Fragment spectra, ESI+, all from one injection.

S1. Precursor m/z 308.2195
71.0860	52 <C5H11+>
74.0970	89 <C4H12N+>
79.0547	48 <C6H7+>
81.0703	48 <C6H9+>
85.0653	58 <C5H9O+>
90.9772	87
93.0704	49 <C7H9+>
95.0494	64 <C6H7O+>
95.0861	65 <C7H11+>
99.0445	69 <C5H7O2+>
107.0860	75 <C8H11+>
109.1014	95 <C8H13+>
149.0596	193
149.0962	54 <C10H13O+>
193.1230	49
194.1154	187 <C9H17NNaO2+>
208.1308	165 <C10H19NNaO2+>
273.1841	63
275.2003	56
291.1949	131
308.2193	999 <C16H31NNaO3+ precursor>
Result: Ion formula probably C16H31NNaO3+. This scan alone may not settle the call. Retention time: 4.1 min.
Ranked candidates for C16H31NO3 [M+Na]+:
- 0.13 Gly-C14:0, CCCCCCCCCCCCCC(=O)NCC(=O)O
- 0.87 not listed

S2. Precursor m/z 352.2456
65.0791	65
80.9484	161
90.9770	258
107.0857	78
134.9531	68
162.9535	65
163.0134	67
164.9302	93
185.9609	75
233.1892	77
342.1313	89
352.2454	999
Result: Ion formula C18H35NNaO4+; adduct and structure open. Another ion of the same compound would help confirm this. Retention time: 3.9 min.

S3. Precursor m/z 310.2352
57.0706	32 <C4H9+>
67.0549	43 <C5H7+>
81.0703	83 <C6H9+>
83.0860	36 <C6H11+>
85.0651	32 <C5H9O+>
91.8873	47
93.0703	41 <C7H9+>
95.0859	191 <C7H11+>
97.0651	40 <C6H9O+>
99.0808	35 <C6H11O+>
105.0701	52 <C8H9+>
107.0858	99 <C8H11+>
109.1015	104 <C8H13+>
123.0805	98 <C8H11O+>
127.1118	34 <C8H15O+>
131.0857	41 <C10H11+>
133.1013	50 <C10H13+>
135.0805	63 <C9H11O+>
135.1166	51 <C10H15+>
137.0961	56 <C9H13O+>
139.1117	48 <C9H15O+>
140.1070	50 <C8H14NO+>
145.1009	62 <C11H13+>
149.0961	45 <C10H13O+>
151.1116	37 <C10H15O+>
155.1063	56 <C9H15O2+>
159.1168	58 <C12H15+>
163.1117	55 <C11H15O+>
167.1062	44 <C10H15O2+>
178.0740	34
200.1112	32
233.8402	34
275.2004	159
290.0867	35
293.2108	115
310.2349	999 <C16H33NNaO3+ precursor>
Result: Ion formula probably C16H33NNaO3+. Another ion of the same compound would help confirm this. Retention time: 4.0 min.

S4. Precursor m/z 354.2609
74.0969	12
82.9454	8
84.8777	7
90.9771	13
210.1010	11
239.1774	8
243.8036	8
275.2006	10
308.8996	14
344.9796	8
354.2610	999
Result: Ion formula probably C18H37NNaO4+. Another ion of the same compound would help confirm this. Retention time: 4.2 min.

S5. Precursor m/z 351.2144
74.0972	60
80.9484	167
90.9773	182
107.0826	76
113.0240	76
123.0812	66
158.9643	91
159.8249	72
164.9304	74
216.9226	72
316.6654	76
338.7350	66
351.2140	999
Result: Ion formula probably C18H32NaO5+. Another ion of the same compound would help confirm this. Retention time: 4.0 min.

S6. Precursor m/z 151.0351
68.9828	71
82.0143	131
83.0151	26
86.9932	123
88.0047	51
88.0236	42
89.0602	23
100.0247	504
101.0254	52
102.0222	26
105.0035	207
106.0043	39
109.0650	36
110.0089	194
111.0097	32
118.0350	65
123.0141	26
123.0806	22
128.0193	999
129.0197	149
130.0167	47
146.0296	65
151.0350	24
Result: Reads as magnesium adduct ion (MgC5H7N2O2+). Retention time: 3.9 min.

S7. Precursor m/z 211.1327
55.0550	93 <C4H7+>
67.0549	251 <C5H7+>
69.0705	93 <C5H9+>
70.0657	77
72.0815	148
79.0548	152 <C6H7+>
80.9484	95
81.0704	335 <C6H9+>
83.0496	71 <C5H7O+>
83.0860	182 <C6H11+>
85.0653	80 <C5H9O+>
88.0761	129
93.0702	286 <C7H9+>
95.0494	80 <C6H7O+>
95.0858	292 <C7H11+>
96.0811	153
97.0651	134 <C6H9O+>
98.0968	75
105.0338	595 <C7H5O+>
107.0859	179 <C8H11+>
109.1015	156 <C8H13+>
111.0807	90 <C7H11O+>
117.0700	80 <C9H9+ (loss of C3H10O3)>
121.1014	124 <C9H13+ (loss of C3H6O3)>
126.1277	192
133.1012	129 <C10H13+ (loss of C2H6O3)>
135.1169	131 <C10H15+ (loss of C2H4O3)>
139.1230	69
141.1385	222
147.1168	68 <C11H15+ (loss of CH2O2 + H2O)>
149.0596	999 <C9H9O2+ (loss of C3H10O)>
149.1325	210 <C11H17+ (loss of CH2O3)>
150.0629	131
167.1543	239
175.1481	116
194.1152	73
Result: Likely formula C12H18O3 ([M+H]+, ion C12H19O3+). Retention time: 4.1 min.

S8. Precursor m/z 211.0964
55.0550	52 <C4H7+>
67.0549	39
70.0658	37
72.0814	59
80.9485	67
81.0341	42 <C5H5O+>
81.0704	129 <C6H9+>
83.0860	64 <C6H11+>
88.0762	54
88.9530	43
93.0703	83 <C7H9+>
95.0858	76 <C7H11+>
96.0811	104
98.0967	66
100.1124	37
105.0338	595 <C7H5O+>
106.0370	37
107.0859	35
109.1014	75 <C8H13+>
111.0807	42 <C7H11O+>
112.0996	51
119.0857	57 <C9H11+ (loss of C2H4O4)>
121.1012	40
126.1277	131
131.0854	40 <C10H11+ (loss of CH4O4)>
133.1011	67 <C10H13+ (loss of CH2O4)>
135.1168	72
139.1226	46
141.1385	158
147.1164	42
149.0596	999 <C9H9O2+ (loss of C2H6O2)>
149.1322	41
150.0628	86
167.1542	182
175.1479	56
194.1149	43
Result: Likely formula C11H14O4 ([M+H]+, ion C11H15O4+). Retention time: 4.1 min.
Ranked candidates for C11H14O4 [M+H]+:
- 0.39 2-(2-Hydroxyethoxy)ethyl benzoate, O=C(OCCOCCO)c1ccccc1
- 0.03 2-(methoxymethoxy)ethyl benzoate, COCOCCOC(=O)c1ccccc1
- 0.58 not listed

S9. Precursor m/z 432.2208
55.0550	121 <C4H7+>
67.0550	76 <C5H7+>
79.0548	62 <C6H7+>
81.0703	64 <C6H9+>
83.0495	65 <C5H7O+>
83.0860	164 <C6H11+>
83.0985	55
90.9771	80
91.8873	110
93.0704	79 <C7H9+>
97.1016	453 <C7H13+>
107.0858	103 <C8H11+>
125.0961	711 <C8H13O+>
126.0994	72
134.1744	59
143.1072	78 <C8H15O2+>
161.1545	92 <C9H21O2+>
171.1015	180 <C9H15O3+>
175.1119	99 <C12H15O+>
189.1118	436 <C9H17O4+>
223.2660	76
227.1275	999 <C12H19O4+>
228.1310	85
235.1327	79 <C14H19O3+>
245.1383	375 <C12H21O5+>
293.9033	66
309.1539	71 <C13H25O8+>
397.2227	87
415.2325	266
Result: Ion formula probably C20H34NO9+. This scan alone may not settle the call. Retention time: 4.0 min.

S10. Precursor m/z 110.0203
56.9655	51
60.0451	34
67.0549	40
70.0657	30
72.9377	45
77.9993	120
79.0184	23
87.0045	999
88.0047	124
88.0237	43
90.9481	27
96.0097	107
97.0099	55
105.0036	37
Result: Reads as magnesium adduct ion (MgC2H4N3O+). This scan alone may not settle the call. Retention time: 4.1 min.

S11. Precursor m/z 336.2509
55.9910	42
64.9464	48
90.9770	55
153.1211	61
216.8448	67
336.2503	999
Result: Ion formula C18H35NNaO3+; adduct and structure open. Another ion of the same compound would help confirm this. Retention time: 4.0 min.

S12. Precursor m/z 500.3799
52.0725	47
59.0499	999 <C3H7O+>
62.0061	45
65.0522	52
80.0440	53
91.8882	95
112.9246	49
117.0912	288 <C6H13O2+>
122.0255	67
175.1330	103 <C9H19O3+>
259.1753	62
293.7411	64
330.3751	66
337.2054	70
361.0299	58
418.6690	71
430.7661	66
447.2642	65
458.5354	72
497.4547	60
497.5003	63
Result: [M+NH4]+ of C24H50O9, probably PPG (8), CC(O)COC(C)COC(C)COC(C)COC(C)COC(C)COC(C)COC(C)CO. This scan alone may not settle the call. Retention time: 4.0 min.
Ranked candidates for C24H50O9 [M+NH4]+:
- 0.84 PPG (8), CC(O)COC(C)COC(C)COC(C)COC(C)COC(C)COC(C)COC(C)CO
- 0.16 not listed

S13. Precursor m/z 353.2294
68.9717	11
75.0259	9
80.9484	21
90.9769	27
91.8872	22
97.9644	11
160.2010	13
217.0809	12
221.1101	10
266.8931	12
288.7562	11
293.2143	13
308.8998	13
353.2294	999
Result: Ion formula C18H34NaO5+; adduct and structure open. Another ion of the same compound would help confirm this. Retention time: 4.2 min.

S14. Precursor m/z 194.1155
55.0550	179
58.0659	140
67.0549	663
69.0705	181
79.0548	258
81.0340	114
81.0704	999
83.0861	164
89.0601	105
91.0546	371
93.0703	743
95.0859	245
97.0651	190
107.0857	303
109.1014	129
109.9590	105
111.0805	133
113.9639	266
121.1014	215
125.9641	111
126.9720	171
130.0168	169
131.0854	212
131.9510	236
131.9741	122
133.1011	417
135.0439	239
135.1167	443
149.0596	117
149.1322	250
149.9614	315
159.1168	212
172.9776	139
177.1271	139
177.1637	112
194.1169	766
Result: Fragments with one fitting formula: 135.1167 C10H15+, 133.1011 C10H13+, 131.0854 C10H11+, 111.0805 C7H11O+, 109.1014 C8H13+, 97.0651 C6H9O+, 95.0859 C7H11+, 89.0601 C4H9O2+, 83.0861 C6H11+, 81.0704 C6H9+. Formula: undetermined. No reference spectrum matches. Retention time: 4.1 min.

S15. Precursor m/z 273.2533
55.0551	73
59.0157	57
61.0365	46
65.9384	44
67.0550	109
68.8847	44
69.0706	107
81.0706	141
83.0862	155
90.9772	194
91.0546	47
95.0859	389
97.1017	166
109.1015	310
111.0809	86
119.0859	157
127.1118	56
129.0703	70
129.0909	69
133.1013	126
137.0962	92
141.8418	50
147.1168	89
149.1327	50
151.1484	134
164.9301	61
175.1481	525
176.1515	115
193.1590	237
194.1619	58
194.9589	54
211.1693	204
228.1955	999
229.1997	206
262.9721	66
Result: Mass differences fit C2H7N to 228.1955. Fragments with one fitting formula: 129.0909 C7H13O2+, 127.1118 C8H15O+, 97.1017 C7H13+. Formula candidates: C15H33N2O2+ 0.26. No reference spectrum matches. Retention time: 4.1 min.

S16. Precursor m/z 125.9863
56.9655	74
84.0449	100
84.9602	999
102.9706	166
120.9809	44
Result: Reads as calcium adduct ion (CaC3H4NO2+). Retention time: 4.1 min.

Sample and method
Species: Homo sapiens
MS platform: Q Exactive
Study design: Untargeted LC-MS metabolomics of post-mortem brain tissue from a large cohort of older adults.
Sample: material: brain tissue
Data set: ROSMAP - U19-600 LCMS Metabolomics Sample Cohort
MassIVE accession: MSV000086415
